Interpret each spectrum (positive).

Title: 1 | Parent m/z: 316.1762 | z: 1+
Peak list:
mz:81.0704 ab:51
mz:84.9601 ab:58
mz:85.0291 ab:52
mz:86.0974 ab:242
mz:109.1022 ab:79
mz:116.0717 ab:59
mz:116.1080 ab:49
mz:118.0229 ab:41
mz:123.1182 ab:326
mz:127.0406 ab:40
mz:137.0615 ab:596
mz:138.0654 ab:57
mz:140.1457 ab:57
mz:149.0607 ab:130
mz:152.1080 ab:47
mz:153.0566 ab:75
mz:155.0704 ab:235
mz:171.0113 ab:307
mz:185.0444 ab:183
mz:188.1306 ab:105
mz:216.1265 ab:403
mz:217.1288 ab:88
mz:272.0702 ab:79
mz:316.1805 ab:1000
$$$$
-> Small ions: 152.1080 C9H14NO+, 116.1080 C6H14NO+, 109.1022 C8H13+, 86.0974 C5H12N+, 85.0291 C4H5O2+, 81.0704 C6H9+. Often a marker: 86.0974 (leucine or isoleucine immonium); isomers are possible. RT 90 s.

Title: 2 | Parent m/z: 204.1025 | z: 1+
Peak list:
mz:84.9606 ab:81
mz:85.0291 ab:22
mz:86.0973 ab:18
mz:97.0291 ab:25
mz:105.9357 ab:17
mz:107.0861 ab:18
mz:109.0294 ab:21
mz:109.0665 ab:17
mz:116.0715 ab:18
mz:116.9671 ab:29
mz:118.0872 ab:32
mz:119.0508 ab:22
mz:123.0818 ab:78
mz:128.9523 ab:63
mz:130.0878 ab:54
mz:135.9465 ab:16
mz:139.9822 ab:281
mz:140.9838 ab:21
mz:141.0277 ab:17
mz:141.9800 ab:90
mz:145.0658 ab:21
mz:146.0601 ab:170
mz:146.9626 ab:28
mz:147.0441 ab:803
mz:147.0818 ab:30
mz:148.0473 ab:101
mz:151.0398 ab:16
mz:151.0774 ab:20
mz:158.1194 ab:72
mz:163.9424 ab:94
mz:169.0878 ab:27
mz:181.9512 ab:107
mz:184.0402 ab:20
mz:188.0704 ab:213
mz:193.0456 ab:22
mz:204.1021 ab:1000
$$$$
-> Ion C12H14NO2+, likely [M+H]+ of C12H13NO2; structure open. Estimated probability 0.78. RT 91 s.
Chance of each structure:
- N-cyclopropyl-3-(4-hydroxyphenyl)prop-2-enamide, O=C(C=Cc1ccc(O)cc1)NC1CC1 as [M+H]+, p=46%
- 3-(4-hydroxyphenyl)-N-prop-2-enylprop-2-enamide, C=CCNC(=O)C=Cc1ccc(O)cc1 as [M+H]+, p=4%
- 3-(4-hydroxyphenyl)-N-[(2R)-2-hydroxypropyl]prop-2-enamide, CC(O)CNC(=O)C=Cc1ccc(O)cc1 as [M+H-H2O]+, p=4%
- not listed, p=46%
Annotated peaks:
- 204.1021: C12H14NO2+ precursor
- 188.0704: C11H10NO2+ (CH4 lost)
- 147.0441: C9H7O2+ (C3H7N lost)
- 146.0601: C9H8NO+ (C3H6O lost)

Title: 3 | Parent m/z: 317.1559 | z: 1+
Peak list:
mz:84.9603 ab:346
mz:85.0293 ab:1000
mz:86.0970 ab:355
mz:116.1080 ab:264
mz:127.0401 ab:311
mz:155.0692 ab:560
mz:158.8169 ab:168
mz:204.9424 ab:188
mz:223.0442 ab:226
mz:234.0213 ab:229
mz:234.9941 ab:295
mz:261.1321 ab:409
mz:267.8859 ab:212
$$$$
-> Small ions: 116.1080 C6H14NO+, 86.0970 C5H12N+, 85.0293 C4H5O2+. Often a marker: 86.0970 (leucine or isoleucine immonium); isomers are possible. RT 94 s.

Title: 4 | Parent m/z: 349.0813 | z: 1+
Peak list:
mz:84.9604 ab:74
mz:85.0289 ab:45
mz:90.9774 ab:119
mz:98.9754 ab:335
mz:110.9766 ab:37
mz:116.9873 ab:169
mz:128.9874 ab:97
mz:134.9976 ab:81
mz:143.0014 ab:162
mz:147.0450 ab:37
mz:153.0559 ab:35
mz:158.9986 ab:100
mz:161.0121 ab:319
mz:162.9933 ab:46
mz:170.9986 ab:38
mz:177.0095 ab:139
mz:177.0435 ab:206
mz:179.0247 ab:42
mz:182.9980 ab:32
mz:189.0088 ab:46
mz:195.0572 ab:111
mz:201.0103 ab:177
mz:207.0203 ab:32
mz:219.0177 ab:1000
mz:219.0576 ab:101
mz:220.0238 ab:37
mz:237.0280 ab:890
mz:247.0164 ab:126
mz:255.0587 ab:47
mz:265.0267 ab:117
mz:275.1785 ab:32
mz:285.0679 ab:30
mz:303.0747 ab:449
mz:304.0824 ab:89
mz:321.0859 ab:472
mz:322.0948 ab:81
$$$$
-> Likely metal adduct ion. Estimated probability 0.55. RT 95 s.

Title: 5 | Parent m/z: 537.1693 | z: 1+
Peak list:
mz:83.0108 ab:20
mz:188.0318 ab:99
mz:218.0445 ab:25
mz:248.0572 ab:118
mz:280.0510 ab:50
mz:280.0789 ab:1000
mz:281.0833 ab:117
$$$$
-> Tentative composition C22H30N2NaO12+. Estimated probability 0.83. RT 96 s.
Annotated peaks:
- 280.0789: C11H15NNaO6+
- 280.0510: C5H14NO12+
- 188.0318: C8H7NNaO3+

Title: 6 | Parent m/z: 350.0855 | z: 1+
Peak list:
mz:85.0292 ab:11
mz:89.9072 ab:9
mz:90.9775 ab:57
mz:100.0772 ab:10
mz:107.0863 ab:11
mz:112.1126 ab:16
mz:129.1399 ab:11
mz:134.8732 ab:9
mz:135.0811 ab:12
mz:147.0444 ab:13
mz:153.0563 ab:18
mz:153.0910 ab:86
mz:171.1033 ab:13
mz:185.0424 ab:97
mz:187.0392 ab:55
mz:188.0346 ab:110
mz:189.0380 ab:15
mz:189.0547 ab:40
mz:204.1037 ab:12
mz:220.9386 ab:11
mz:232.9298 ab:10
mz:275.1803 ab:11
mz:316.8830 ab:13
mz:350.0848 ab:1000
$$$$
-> Tentative composition C14H17NNaO8+. Estimated probability 0.51. RT 100 s.
Annotated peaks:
- 350.0848: C14H17NNaO8+ precursor
- 189.0547: C11H9O3+
- 188.0346: C10H6NO3+
- 187.0392: C11H7O3+
- 185.0424: C6H10NaO5+
- 171.1033: C12H13N+•
- 153.0910: C9H13O2+
- 153.0563: C11H7N+•
- 147.0444: C9H7O2+
- 135.0811: C9H11O+
- 112.1126: C7H14N+
- 107.0863: C8H11+
- 85.0292: C4H5O2+

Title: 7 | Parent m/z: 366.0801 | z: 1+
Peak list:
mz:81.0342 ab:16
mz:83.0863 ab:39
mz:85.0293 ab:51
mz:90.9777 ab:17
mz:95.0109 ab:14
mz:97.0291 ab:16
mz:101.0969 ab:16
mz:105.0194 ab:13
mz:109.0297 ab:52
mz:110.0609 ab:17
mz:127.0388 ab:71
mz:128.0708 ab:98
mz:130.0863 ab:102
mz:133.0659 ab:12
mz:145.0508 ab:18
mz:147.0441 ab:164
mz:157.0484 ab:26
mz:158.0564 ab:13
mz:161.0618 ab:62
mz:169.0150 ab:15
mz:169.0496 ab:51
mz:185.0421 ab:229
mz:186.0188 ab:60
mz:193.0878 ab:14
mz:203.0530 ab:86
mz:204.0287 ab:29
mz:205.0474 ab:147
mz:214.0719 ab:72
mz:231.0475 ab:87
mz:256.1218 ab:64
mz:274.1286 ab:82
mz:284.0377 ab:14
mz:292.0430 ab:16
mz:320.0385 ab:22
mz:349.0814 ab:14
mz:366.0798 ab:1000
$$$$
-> Ion C14H17NNaO9+, likely [M+Na]+ of C14H17NO9; structure open. This scan alone may not settle the call. Estimated probability 0.85. RT 103 s.
Annotated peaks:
- 366.0798: C14H17NNaO9+ precursor
- 320.0385: C12H11NNaO8+ (C2H6O lost)
- 292.0430: C11H11NNaO7+ (C3H6O2 lost)
- 284.0377: C9H11NNaO8+ (C5H6O lost)
- 231.0475: C7H12NaO7+
- 214.0719: C9H12NO5+
- 205.0474: C9H10NaO4+
- 204.0287: C10H6NO4+
- 203.0530: C6H12NaO6+
- 185.0421: C6H10NaO5+
- 169.0496: C8H9O4+
- 147.0441: C9H7O2+
- 133.0659: C9H9O+
- 130.0863: C6H12NO2+
- 128.0708: C6H10NO2+
- 127.0388: C6H7O3+
- 110.0609: C6H8NO+
- 101.0969: C6H13O+
- 97.0291: C5H5O2+
- 95.0109: C3H4NaO2+
- 85.0293: C4H5O2+
- 83.0863: C6H11+
- 81.0342: C5H5O+

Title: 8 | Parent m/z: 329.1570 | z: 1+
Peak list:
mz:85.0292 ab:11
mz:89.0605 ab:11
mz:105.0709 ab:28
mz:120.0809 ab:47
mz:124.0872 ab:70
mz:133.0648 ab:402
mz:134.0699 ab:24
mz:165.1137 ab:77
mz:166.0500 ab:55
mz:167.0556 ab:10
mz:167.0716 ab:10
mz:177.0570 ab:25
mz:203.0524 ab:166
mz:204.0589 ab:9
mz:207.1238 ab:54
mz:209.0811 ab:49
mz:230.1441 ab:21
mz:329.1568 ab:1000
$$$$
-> Small ions: 120.0809 C8H10N+, 105.0709 C8H9+. RT 107 s.

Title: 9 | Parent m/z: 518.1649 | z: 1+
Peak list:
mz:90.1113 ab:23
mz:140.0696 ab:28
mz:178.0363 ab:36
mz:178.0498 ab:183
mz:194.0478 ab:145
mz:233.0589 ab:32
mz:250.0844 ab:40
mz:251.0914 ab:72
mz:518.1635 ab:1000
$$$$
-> Tentative composition C23H29NNaO11+. This ion alone may not settle the call. Estimated probability 0.76. RT 108 s.
Annotated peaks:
- 518.1635: C23H29NNaO11+ precursor
- 251.0914: C13H15O5+
- 250.0844: C14H13NNaO2+
- 178.0498: C9H8NO3+

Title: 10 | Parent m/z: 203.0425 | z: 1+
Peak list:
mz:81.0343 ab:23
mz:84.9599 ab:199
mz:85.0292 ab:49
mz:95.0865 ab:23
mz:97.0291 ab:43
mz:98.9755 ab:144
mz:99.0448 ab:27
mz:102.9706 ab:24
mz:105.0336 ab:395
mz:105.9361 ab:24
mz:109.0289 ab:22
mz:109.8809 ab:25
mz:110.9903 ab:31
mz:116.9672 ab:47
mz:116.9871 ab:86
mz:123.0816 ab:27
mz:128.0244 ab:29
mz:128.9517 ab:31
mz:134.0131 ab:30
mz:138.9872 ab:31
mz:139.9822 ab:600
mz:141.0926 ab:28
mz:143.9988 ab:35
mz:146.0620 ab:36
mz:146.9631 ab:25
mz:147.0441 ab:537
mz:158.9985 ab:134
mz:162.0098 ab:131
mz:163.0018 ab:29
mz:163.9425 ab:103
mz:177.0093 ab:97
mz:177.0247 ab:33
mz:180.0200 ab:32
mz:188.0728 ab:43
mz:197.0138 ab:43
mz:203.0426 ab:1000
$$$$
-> Likely inorganic or metal-containing ion. This scan alone may not settle the call. Estimated probability 0.76. RT 109 s.

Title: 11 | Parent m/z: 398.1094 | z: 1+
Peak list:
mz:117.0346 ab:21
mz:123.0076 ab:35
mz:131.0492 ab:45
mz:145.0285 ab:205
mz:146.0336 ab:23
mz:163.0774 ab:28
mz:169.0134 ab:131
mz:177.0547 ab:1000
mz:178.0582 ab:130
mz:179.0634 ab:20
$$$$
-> Ion C17H20NO10+, likely [M+NH4]+ of C17H16O10; structure open. Estimated probability 0.89. RT 109 s.
Chance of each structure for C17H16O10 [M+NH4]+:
- COc1cc(C=CC(=O)OC2C(O)C=C(C(=O)O)OC2C(=O)O)ccc1O (in silico), p=16%
- not listed, p=84%
Annotated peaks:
- 177.0547: C10H9O3+
- 169.0134: C7H5O5+
- 145.0285: C9H5O2+
- 131.0492: C9H7O+

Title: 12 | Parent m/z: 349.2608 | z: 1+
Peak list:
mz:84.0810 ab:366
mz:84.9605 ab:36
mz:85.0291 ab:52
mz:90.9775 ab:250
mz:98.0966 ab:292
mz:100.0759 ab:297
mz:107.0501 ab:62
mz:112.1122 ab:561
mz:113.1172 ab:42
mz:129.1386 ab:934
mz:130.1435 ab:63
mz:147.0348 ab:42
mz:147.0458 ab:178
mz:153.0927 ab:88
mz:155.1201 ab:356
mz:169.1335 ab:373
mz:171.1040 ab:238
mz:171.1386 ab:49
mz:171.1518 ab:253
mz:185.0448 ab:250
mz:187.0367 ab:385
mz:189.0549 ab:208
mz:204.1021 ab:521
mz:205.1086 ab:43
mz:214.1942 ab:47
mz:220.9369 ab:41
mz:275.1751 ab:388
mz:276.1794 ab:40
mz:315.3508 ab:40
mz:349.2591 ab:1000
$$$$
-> Tentative composition C19H33N4O2+. Estimated probability 0.61. RT 110 s.
Chance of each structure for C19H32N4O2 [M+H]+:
- 8-(4-hydroxyphenyl)-1,5,9,13-tetrazacycloheptadecan-6-one, OC1=NCCCNCCCCNCCCNC(c2ccc(O)cc2)C1 (in silico), p=9%
- 8-(3-hydroxyphenyl)-1,5,9,13-tetrazacycloheptadecan-6-one, O=C1CC(c2cccc(O)c2)NCCCNCCCCNCCCN1, p=4%
- NCCCNCCCCNCCCNC(=O)C=Cc1ccc(O)cc1 (in silico), p=3%
- not listed, p=84%
Annotated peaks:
- 349.2591: C19H33N4O2+ precursor
- 275.1751: C16H23N2O2+ (C3H10N2 lost)
- 205.1086: C10H13N4O+
- 204.1021: C12H14NO2+
- 171.1040: C12H13N+•
- 169.1335: C9H17N2O+
- 129.1386: C7H17N2+
- 112.1122: C7H14N+
- 107.0501: C7H7O+
- 100.0759: C5H10NO+
- 98.0966: C6H12N+
- 85.0291: C4H5O2+
- 84.0810: C5H10N+

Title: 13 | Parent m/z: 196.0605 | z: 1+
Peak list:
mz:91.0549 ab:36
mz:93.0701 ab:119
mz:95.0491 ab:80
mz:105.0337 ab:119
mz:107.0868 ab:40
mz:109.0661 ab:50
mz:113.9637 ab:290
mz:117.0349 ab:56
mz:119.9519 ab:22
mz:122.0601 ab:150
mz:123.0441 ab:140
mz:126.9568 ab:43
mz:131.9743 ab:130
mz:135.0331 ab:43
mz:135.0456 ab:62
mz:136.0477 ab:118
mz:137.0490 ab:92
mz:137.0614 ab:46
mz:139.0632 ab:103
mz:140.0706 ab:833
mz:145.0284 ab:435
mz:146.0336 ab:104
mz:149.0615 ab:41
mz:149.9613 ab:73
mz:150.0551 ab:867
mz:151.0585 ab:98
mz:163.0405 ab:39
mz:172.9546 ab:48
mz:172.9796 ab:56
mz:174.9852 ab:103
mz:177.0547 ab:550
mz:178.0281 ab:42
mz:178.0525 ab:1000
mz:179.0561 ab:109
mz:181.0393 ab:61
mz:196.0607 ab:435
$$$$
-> Ion C9H10NO4+, likely [M+H]+ of C9H9NO4; structure open. RT 111 s.

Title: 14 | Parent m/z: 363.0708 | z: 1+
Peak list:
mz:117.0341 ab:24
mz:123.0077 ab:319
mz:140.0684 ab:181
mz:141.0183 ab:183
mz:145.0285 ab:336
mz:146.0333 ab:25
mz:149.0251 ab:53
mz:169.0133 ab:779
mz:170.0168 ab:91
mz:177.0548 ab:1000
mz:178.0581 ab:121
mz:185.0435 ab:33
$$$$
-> Ion C17H15O9+, likely [M+H]+ of C17H14O9; structure open. Estimated probability 0.81. RT 112 s.
Annotated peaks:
- 177.0548: C10H9O3+
- 169.0133: C7H5O5+
- 145.0285: C9H5O2+
- 141.0183: C6H5O4+

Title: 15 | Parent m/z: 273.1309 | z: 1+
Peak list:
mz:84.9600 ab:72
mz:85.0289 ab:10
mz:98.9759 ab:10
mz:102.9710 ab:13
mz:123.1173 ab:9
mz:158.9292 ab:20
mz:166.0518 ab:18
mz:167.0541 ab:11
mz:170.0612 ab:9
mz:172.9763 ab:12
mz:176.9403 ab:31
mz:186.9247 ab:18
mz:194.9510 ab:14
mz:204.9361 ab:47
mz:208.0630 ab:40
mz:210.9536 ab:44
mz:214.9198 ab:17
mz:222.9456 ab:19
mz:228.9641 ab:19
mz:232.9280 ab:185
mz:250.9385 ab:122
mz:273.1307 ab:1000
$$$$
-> Likely inorganic or metal-containing ion. Estimated probability 0.80. RT 114 s.

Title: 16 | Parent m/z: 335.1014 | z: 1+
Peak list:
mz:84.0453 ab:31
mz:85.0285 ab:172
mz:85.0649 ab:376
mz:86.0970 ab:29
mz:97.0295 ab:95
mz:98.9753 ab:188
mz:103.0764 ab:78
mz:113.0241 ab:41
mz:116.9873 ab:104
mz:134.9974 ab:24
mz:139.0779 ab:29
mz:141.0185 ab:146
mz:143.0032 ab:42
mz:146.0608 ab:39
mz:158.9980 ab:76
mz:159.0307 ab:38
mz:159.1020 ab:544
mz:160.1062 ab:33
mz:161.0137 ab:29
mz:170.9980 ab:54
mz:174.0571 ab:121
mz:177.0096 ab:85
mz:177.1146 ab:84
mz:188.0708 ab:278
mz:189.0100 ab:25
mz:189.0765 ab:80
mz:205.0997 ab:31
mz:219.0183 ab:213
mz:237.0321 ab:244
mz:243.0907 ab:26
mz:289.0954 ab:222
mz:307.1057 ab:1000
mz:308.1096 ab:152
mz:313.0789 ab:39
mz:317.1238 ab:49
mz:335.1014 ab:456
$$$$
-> Likely metal adduct ion. Estimated probability 0.57. RT 114 s.

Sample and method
Organism or sample type: Zea mays with Bacillus subtilis
Instrument: Q-Exactive
Preparation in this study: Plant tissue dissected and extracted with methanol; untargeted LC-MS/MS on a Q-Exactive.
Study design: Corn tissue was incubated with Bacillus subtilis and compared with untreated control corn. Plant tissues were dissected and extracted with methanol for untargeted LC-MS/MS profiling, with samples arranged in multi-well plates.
Material: corn plant tissue
Treatment: Bacillus subtilis inoculation
Extract: methanol
Project: Corn-Bacillus Interaction V
Tags: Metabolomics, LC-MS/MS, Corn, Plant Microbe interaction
